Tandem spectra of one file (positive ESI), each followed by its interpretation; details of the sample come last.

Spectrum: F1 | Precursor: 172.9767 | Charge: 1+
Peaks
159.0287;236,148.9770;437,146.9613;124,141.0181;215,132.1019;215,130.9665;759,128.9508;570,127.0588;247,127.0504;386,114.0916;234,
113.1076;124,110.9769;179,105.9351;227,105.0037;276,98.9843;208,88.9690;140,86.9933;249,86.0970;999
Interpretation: Likely inorganic or metal-containing ion. This scan alone may not settle the call. RT 48 s.

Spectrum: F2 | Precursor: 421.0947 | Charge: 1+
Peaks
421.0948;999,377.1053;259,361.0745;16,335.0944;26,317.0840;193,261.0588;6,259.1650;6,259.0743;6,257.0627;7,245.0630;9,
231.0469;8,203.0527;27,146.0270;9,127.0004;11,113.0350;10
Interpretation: C14H22NaO13+; most likely C14H22O13 as [M+Na]+. No structure assigned. RT 49 s.
Peak formulas, by exact mass: 421.0948 C14H22NaO13+ precursor | 377.1053 C13H22NaO11+ (loss of CO2) | 361.0745 C12H18NaO11+ (loss of C2H4O2) | 335.0944 C11H20NaO10+ (loss of C3H2O3) | 317.0840 C11H18NaO9+ | 203.0527 C6H12NaO6+ | 127.0004 C3H4NaO4+

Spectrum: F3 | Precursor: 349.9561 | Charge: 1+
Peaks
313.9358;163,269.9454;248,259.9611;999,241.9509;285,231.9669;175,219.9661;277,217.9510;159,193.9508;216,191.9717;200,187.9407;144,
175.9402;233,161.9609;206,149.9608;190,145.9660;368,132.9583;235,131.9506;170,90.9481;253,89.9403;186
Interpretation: Likely inorganic or metal-containing ion. RT 50 s.

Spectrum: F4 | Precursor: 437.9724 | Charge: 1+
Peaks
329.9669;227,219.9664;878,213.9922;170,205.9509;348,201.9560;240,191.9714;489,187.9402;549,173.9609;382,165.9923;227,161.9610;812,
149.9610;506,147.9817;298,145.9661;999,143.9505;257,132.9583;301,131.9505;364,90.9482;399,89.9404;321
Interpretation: Likely inorganic or metal-containing ion. RT 50 s.

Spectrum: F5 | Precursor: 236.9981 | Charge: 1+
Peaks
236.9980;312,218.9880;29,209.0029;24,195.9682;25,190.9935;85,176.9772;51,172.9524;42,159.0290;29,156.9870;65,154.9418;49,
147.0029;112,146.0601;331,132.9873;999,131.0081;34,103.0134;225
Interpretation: Likely inorganic or metal-containing ion. This scan alone may not settle the call. RT 50 s.

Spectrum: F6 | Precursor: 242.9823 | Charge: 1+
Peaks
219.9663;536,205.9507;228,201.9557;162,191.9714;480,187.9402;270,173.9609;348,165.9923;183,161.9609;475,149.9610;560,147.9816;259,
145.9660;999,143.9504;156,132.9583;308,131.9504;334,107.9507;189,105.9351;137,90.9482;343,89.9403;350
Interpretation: Likely inorganic or metal-containing ion. RT 51 s.

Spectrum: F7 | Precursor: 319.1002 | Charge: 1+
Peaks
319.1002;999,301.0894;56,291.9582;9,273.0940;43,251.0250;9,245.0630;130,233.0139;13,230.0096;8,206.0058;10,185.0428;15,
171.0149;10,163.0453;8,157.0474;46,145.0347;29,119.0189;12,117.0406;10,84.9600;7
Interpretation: C11H20NaO9+; most likely C11H20O9 as [M+Na]+. No structure assigned. This scan alone may not settle the call. RT 51 s.
Peak formulas, by exact mass: 319.1002 C11H20NaO9+ precursor | 301.0894 C11H18NaO8+ (loss of H2O) | 273.0940 C10H18NaO7+ (loss of CH2O2) | 245.0630 C8H14NaO7+ (loss of C3H6O2) | 185.0428 C6H10NaO5+ | 157.0474 C5H10NaO4+

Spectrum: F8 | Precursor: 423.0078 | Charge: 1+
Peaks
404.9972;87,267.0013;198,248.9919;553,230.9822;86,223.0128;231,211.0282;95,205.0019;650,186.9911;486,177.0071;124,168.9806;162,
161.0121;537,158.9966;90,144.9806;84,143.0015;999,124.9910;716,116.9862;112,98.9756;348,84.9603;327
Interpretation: Reads as calcium adduct ion (CaC13H14NO11Na+). RT 52 s.

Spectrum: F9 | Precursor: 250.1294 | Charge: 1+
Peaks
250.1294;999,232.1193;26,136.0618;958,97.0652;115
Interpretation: C11H16N5O2+; most likely C11H15N5O2 as [M+H]+. No structure assigned. This scan alone may not settle the call. RT 53 s.
Structure candidates for C11H15N5O2 [M+H]+, most likely first: Nc1ncnc2c1ncn2C1CC(CO)C1CO (0.09) | 4-(6-aminopurin-9-yl)-2-(hydroxymethyl)cyclopentan-1-ol, Nc1ncnc2c1ncn2C1CC(O)C(CO)C1 (0.04) | 2-(6-aminopurin-9-yl)-5-(hydroxymethyl)cyclopentan-1-ol, Nc1ncnc2c1ncn2C1CCC(CO)C1O (0.03) | not listed (0.84)
Peak formulas, by exact mass: 250.1294 C11H16N5O2+ precursor | 136.0618 C5H6N5+ | 97.0652 C6H9O+

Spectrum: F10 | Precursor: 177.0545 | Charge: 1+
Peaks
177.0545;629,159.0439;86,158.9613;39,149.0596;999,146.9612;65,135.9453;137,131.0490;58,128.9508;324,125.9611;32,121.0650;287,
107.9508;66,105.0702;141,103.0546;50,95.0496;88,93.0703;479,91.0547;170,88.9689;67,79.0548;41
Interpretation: Best ion formula, uncertain: C10H9O3+. RT 54 s.
Peak formulas, by exact mass: 177.0545 C10H9O3+ precursor | 159.0439 C10H7O2+ (loss of H2O) | 149.0596 C9H9O2+ (loss of CO) | 131.0490 C9H7O+ (loss of CH2O2) | 121.0650 C8H9O+ (loss of C2O2) | 105.0702 C8H9+ (loss of C2O3) | 103.0546 C8H7+ (loss of C2H2O3) | 95.0496 C6H7O+ (loss of C4H2O2) | 93.0703 C7H9+ (loss of C3O3) | 91.0547 C7H7+ (loss of C3H2O3) | 79.0548 C6H7+ (loss of C4H2O3)

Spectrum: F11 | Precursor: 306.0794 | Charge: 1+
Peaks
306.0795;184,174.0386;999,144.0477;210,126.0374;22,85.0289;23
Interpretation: Ion formula C9H17NNaO9+; adduct and structure open. This ion alone may not settle the call. RT 54 s.

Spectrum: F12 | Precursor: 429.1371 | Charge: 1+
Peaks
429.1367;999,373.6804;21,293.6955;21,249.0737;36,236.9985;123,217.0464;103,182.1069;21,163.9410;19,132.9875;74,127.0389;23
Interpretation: Precursor loses C6H12O6 to 249.0737. Low-mass fragments fit 127.0389 C6H7O3+. No formula scored well. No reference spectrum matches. RT 56 s.

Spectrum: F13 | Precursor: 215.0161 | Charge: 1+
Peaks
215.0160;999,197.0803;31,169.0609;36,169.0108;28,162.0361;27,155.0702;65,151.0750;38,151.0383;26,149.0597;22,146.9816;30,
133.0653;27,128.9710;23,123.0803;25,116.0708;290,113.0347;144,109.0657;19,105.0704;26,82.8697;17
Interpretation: Best ion formula, uncertain: C6H8NaO7+. RT 57 s.

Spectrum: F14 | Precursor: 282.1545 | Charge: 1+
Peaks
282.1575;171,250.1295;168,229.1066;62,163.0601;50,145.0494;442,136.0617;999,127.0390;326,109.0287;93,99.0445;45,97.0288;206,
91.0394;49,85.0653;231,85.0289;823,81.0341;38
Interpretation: C11H24NO7+; most likely C11H20O7 as [M+NH4]+. No structure assigned. RT 58 s.
Peak formulas, by exact mass: 282.1575 C11H24NO7+ precursor | 250.1295 C10H20NO6+ (loss of CH4O) | 229.1066 C11H17O5+ (loss of 2 H2O + NH3) | 163.0601 C6H11O5+ | 145.0494 C6H9O4+ | 127.0390 C6H7O3+ | 109.0287 C6H5O2+ | 99.0445 C5H7O2+ | 97.0288 C5H5O2+ | 91.0394 C3H7O3+ | 85.0653 C5H9O+ | 85.0289 C4H5O2+

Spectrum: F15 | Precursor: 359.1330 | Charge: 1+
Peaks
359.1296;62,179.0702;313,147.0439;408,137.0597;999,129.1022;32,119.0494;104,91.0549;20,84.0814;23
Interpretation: C16H23O9+; most likely C16H22O9 as [M+H]+. No structure assigned. RT 59 s.
Peak formulas, by exact mass: 359.1296 C16H23O9+ precursor | 179.0702 C10H11O3+ | 147.0439 C9H7O2+ | 137.0597 C8H9O2+ | 119.0494 C8H7O+

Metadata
Source: Stachytarpheta cayennensis
Instrument: Q Exactive
Run details: method: C18 reverse phase, positive mode, Q Exactive; extract: methanol-water (4:1); material: plant; latitude and longitude as deposited: 21.62 N, 158.01 W
Data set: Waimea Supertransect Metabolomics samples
